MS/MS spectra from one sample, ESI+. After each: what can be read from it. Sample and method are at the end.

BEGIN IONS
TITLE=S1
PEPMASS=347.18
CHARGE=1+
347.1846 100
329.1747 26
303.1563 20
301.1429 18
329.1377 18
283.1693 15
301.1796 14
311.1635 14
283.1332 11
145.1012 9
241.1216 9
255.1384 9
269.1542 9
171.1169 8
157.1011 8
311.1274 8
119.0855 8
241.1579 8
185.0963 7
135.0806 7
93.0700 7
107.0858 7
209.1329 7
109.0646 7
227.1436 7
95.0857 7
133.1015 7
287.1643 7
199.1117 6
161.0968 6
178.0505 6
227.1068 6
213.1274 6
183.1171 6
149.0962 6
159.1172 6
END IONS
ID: Probably not a sample metabolite as such: calcium adduct ion, CaC15H33NO3S+. Confidence 0.53. Retention time: 6.3 min.

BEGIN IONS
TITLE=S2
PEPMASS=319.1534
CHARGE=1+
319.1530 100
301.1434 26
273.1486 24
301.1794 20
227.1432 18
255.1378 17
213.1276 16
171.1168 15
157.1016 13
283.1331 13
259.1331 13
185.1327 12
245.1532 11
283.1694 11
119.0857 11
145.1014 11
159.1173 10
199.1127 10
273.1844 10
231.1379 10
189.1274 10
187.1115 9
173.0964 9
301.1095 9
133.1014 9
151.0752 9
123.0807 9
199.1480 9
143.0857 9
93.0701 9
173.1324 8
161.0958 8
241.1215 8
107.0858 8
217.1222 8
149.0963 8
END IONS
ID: Small ions: 173.1324 C13H17+, 171.1168 C13H15+, 159.1173 C12H15+, 149.0963 C10H13O+, 143.0857 C11H11+, 123.0807 C8H11O+, 119.0857 C9H11+, 107.0858 C8H11+, 93.0701 C7H9+. Retention time: 6.3 min.

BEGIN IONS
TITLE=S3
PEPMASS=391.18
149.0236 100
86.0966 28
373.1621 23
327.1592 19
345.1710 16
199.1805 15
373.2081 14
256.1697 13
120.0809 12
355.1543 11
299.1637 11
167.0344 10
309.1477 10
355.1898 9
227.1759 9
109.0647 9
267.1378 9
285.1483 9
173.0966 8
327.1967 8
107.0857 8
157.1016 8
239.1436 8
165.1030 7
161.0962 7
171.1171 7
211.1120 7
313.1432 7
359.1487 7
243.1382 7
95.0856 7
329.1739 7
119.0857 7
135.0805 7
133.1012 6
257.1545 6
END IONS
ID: Small ions: 171.1171 C13H15+, 165.1030 C9H13N2O+, 135.0805 C9H11O+, 120.0809 C8H10N+, 119.0857 C9H11+, 109.0647 C7H9O+, 107.0857 C8H11+, 95.0856 C7H11+, 86.0966 C5H12N+. Retention time: 6.4 min.

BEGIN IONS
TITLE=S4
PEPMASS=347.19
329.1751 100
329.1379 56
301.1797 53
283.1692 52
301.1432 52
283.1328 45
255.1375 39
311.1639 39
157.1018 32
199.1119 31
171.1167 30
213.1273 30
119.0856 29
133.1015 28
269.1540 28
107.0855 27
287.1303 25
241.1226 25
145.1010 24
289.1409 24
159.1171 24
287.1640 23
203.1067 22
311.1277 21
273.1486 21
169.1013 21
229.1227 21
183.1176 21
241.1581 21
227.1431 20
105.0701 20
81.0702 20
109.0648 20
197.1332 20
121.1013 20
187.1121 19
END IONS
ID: Small ions: 171.1167 C13H15+, 169.1013 C13H13+, 159.1171 C12H15+, 119.0856 C9H11+, 109.0648 C7H9O+, 107.0855 C8H11+, 105.0701 C8H9+, 81.0702 C6H9+. Retention time: 6.4 min.

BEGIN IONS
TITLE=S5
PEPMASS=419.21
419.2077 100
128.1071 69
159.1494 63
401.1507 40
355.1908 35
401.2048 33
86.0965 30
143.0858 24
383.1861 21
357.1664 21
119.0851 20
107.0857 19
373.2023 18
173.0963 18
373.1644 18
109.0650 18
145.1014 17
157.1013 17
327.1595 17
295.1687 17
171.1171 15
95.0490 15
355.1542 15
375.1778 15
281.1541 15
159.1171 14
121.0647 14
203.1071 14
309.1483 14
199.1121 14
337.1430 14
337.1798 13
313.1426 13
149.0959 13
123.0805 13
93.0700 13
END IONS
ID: Small ions: 171.1171 C13H15+, 159.1494 C8H19N2O+, 159.1171 C12H15+, 143.0858 C11H11+, 128.1071 C7H14NO+, 123.0805 C8H11O+, 121.0647 C8H9O+, 119.0851 C9H11+, 109.0650 C7H9O+, 107.0857 C8H11+, 95.0490 C6H7O+, 93.0700 C7H9+, 86.0965 C5H12N+. Retention time: 6.4 min.

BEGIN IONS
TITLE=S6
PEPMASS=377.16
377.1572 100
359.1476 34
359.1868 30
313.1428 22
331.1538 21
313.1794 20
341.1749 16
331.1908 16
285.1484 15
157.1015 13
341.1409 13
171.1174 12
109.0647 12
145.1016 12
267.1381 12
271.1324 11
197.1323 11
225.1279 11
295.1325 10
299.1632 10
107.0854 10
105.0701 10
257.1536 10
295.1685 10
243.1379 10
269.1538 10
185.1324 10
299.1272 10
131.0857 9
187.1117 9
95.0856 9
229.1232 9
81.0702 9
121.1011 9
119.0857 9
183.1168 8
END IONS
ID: Small ions: 171.1174 C13H15+, 131.0857 C10H11+, 119.0857 C9H11+, 109.0647 C7H9O+, 107.0854 C8H11+, 105.0701 C8H9+, 95.0856 C7H11+, 81.0702 C6H9+. Retention time: 6.5 min.

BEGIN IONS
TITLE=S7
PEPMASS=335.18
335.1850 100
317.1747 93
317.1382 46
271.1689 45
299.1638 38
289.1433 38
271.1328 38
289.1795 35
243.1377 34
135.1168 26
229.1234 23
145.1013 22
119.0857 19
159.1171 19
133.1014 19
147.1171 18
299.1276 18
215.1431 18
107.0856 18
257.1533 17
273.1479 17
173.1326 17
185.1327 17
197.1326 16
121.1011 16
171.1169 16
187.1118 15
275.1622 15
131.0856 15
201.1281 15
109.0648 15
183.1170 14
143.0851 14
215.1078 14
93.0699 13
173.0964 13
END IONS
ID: Probably not a sample metabolite as such: calcium adduct ion, CaC14H33NO3S+. Confidence 0.58. Retention time: 6.5 min.

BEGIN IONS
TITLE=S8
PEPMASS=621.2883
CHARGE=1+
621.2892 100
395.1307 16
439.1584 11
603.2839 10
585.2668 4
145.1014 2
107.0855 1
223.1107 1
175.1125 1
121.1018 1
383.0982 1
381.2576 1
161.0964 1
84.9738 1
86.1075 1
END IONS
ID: Small ions: 107.0855 C8H11+. Retention time: 6.5 min.

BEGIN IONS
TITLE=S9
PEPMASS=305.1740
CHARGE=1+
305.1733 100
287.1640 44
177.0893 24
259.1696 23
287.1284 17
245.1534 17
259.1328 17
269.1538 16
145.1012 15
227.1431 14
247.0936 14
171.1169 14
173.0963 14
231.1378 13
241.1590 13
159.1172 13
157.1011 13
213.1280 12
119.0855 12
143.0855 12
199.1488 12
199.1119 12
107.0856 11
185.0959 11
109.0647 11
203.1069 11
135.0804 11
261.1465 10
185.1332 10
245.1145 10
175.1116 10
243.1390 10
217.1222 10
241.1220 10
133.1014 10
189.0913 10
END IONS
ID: Small ions: 171.1169 C13H15+, 159.1172 C12H15+, 143.0855 C11H11+, 135.0804 C9H11O+, 119.0855 C9H11+, 109.0647 C7H9O+, 107.0856 C8H11+. Retention time: 6.5 min.

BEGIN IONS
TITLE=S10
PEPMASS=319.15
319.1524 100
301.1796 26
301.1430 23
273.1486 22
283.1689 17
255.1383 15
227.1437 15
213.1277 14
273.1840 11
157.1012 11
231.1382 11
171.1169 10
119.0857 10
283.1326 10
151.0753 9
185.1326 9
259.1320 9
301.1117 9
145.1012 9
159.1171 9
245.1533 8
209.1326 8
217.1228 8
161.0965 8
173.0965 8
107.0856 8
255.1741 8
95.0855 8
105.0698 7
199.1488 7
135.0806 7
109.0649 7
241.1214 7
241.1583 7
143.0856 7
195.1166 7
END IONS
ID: Small ions: 159.1171 C12H15+, 143.0856 C11H11+, 135.0806 C9H11O+, 119.0857 C9H11+, 109.0649 C7H9O+, 107.0856 C8H11+, 105.0698 C8H9+, 95.0855 C7H11+. Retention time: 6.5 min.

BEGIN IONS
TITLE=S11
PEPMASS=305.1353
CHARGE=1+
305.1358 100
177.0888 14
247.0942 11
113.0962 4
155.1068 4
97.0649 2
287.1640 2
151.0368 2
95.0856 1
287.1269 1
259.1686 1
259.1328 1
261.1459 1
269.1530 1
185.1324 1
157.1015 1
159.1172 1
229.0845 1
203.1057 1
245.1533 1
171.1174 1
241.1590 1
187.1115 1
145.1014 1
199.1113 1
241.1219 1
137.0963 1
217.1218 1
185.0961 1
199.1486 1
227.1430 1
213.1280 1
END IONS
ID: Small ions: 159.1172 C12H15+, 155.1068 C9H15O2+, 113.0962 C7H13O+, 97.0649 C6H9O+, 95.0856 C7H11+. Retention time: 6.5 min.

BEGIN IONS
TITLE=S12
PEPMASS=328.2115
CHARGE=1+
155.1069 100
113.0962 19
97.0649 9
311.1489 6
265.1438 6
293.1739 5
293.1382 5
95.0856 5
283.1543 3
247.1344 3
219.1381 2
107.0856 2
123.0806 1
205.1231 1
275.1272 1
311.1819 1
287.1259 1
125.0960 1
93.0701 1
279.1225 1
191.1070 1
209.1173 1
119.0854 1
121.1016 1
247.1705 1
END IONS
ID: Small ions: 155.1069 C9H15O2+, 113.0962 C7H13O+, 97.0649 C6H9O+. Retention time: 6.5 min.

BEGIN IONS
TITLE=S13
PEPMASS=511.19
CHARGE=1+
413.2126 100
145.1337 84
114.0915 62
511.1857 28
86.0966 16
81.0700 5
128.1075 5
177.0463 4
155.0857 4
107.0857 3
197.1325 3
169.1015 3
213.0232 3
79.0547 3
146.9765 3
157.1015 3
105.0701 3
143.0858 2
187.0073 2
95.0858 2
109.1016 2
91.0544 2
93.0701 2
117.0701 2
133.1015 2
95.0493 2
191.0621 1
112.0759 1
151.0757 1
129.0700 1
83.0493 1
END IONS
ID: Small ions: 145.1337 C7H17N2O+, 114.0915 C6H12NO+, 86.0966 C5H12N+. Retention time: 6.5 min.

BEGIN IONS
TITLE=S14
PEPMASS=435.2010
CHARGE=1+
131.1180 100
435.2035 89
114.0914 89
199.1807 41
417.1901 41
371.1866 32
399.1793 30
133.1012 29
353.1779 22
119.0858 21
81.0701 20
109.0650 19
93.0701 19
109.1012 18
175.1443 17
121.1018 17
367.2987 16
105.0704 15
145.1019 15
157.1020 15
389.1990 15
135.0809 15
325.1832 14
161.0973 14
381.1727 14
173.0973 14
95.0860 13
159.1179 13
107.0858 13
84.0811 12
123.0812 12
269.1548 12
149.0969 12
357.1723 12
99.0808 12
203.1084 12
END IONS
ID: Small ions: 135.0809 C9H11O+, 131.1180 C6H15N2O+, 123.0812 C8H11O+, 119.0858 C9H11+, 114.0914 C6H12NO+, 109.1012 C8H13+, 109.0650 C7H9O+, 107.0858 C8H11+, 105.0704 C8H9+, 99.0808 C6H11O+, 95.0860 C7H11+, 93.0701 C7H9+, 84.0811 C5H10N+, 81.0701 C6H9+. Retention time: 6.6 min.

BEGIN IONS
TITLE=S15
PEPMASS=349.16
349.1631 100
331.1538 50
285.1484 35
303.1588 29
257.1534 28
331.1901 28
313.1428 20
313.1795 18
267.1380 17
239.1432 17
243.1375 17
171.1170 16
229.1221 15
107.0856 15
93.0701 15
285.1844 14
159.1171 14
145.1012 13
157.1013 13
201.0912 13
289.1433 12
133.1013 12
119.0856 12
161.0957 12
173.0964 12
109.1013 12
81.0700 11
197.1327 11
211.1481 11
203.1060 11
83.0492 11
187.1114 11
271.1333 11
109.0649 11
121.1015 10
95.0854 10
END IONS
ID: Probably not a sample metabolite as such: calcium adduct ion, CaC14H31NO4S+. Confidence 0.56. Retention time: 6.6 min.

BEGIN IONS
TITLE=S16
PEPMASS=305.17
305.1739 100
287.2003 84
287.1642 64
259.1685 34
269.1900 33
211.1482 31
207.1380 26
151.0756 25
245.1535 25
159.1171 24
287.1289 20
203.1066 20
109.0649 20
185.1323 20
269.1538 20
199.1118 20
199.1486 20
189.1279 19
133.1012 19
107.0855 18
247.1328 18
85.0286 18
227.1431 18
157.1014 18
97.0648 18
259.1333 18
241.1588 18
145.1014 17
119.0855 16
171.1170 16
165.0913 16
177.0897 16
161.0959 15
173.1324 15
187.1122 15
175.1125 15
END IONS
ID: Probably not a sample metabolite as such: calcium adduct ion, CaC13H31NO2S+. Confidence 0.52. Retention time: 6.7 min.

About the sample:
Source given for the study: environmental samples
MS platform: Q Exactive
Method: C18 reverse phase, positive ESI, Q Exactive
Latitude and longitude as deposited: 34.85 N, 121.52 W
Extract: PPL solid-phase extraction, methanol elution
Material: seawater dissolved organic matter
Title: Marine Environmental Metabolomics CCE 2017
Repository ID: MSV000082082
